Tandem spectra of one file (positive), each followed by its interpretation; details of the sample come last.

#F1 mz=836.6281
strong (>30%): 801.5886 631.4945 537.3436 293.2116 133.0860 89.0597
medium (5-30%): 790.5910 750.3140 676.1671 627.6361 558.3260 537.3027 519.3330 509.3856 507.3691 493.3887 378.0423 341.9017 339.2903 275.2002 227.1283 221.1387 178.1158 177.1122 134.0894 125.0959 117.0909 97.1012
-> Losses from the precursor: H2O + NH3 to 801.5886. Low-mass fragments fit 125.0959 C8H13O+, 117.0909 C6H13O2+, 97.1012 C7H13+, 89.0597 C4H9O2+. Commonly read as 89.0597 (polyethylene glycol unit), though other structures fit. No formula scored well. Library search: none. The spectrum may be mixed. It comes off at 4.7 min. Collision energy 35.

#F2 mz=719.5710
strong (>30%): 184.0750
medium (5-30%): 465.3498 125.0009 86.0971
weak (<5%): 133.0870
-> C39H80N2O7P+; most likely C39H79N2O7P as [M+H]+. No structure assigned. Confidence 0.84. It comes off at 4.8 min. Collision energy 35.
Peak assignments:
184.0750 C12H10NO+
125.0009 C2H6O4P+
86.0971 C5H12N+

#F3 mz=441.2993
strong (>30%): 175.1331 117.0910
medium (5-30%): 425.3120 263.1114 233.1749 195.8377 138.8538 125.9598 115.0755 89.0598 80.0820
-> C26H42NaO4+; most likely C26H42O4 as [M+Na]+. No structure assigned. Class: Benzene and substituted derivatives. A better scan would help confirm this. Confidence 0.72. It comes off at 4.8 min. Collision energy 35.
Structure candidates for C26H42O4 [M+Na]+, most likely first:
Diisononyl phthalate, CC(C)CCCCCCOC(=O)c1ccccc1C(=O)OCCCCCCC(C)C 0.23
bis(2,5-dimethylheptyl) benzene-1,2-dicarboxylate, CCC(C)CCC(C)COC(=O)c1ccccc1C(=O)OCC(C)CCC(C)CC 0.03
bis(2-methyloctyl) benzene-1,2-dicarboxylate, CCCCCCC(C)COC(=O)c1ccccc1C(=O)OCC(C)CCCCCC 0.03
none of these 0.71
Peak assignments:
233.1749 C12H25O4+
175.1331 C9H19O3+
117.0910 C6H13O2+
115.0755 C6H11O2+

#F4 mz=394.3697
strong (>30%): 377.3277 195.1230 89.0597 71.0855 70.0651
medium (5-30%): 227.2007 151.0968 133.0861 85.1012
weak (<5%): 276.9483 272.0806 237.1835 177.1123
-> Low-mass fragments fit 151.0968 C6H15O4+, 89.0597 C4H9O2+, 85.1012 C6H13+, 71.0855 C5H11+, 70.0651 C4H8N+. Commonly read as 89.0597 (polyethylene glycol unit), 70.0651 (proline immonium), though other structures fit. No formula scored well. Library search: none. The spectrum may be mixed. It comes off at 4.8 min. Collision energy 35.

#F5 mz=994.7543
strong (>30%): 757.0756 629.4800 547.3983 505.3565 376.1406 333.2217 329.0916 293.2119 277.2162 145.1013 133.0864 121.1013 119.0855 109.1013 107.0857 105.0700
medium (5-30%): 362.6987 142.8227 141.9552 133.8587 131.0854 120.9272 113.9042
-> Low-mass fragments fit 145.1013 C11H13+, 131.0854 C10H11+, 121.1013 C9H13+, 119.0855 C9H11+, 109.1013 C8H13+, 107.0857 C8H11+, 105.0700 C8H9+. No formula scored well. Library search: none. It comes off at 4.8 min. Collision energy 35.

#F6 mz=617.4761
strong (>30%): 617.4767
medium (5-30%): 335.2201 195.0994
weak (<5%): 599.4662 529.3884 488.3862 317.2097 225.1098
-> C36H66NaO6+; most likely C36H66O6 as [M+Na]+. No structure assigned. Class: Fatty Acyls. Confidence 0.86. It comes off at 4.8 min. Collision energy 35.
Peak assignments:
617.4767 C36H66NaO6+ precursor
529.3884 C31H54NaO5+ loss of C5H12O
335.2201 C18H32NaO4+
225.1098 C10H18NaO4+
195.0994 C9H16NaO3+

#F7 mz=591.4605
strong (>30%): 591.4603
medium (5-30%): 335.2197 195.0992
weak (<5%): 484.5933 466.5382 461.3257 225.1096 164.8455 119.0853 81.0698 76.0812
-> Ion formula probably C34H64NaO6+. Confidence 0.50. It comes off at 4.8 min. Collision energy 35.
Peak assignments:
591.4603 C34H64NaO6+ precursor
461.3257 C26H46NaO5+
335.2197 C18H32NaO4+
225.1096 C10H18NaO4+
195.0992 C9H16NaO3+
119.0853 C9H11+
81.0698 C6H9+

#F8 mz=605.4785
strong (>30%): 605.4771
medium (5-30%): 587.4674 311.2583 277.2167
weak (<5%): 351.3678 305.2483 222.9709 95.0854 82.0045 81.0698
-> Ion formula probably C37H65O6+. A better scan would help confirm this. Confidence 0.83. The spectrum may be mixed. It comes off at 4.8 min. Collision energy 35.
Peak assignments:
605.4771 C37H65O6+ precursor
587.4674 C37H63O5+ loss of H2O
311.2583 C19H35O3+
305.2483 C20H33O2+
277.2167 C18H29O2+
95.0854 C7H11+
82.0045 C4H2O2+•
81.0698 C6H9+

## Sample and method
Mass spectrometer: Obitrap ID-X Tribrid
Run type: pooled QC
Method: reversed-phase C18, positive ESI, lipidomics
This injection: material: Bone
Dataset: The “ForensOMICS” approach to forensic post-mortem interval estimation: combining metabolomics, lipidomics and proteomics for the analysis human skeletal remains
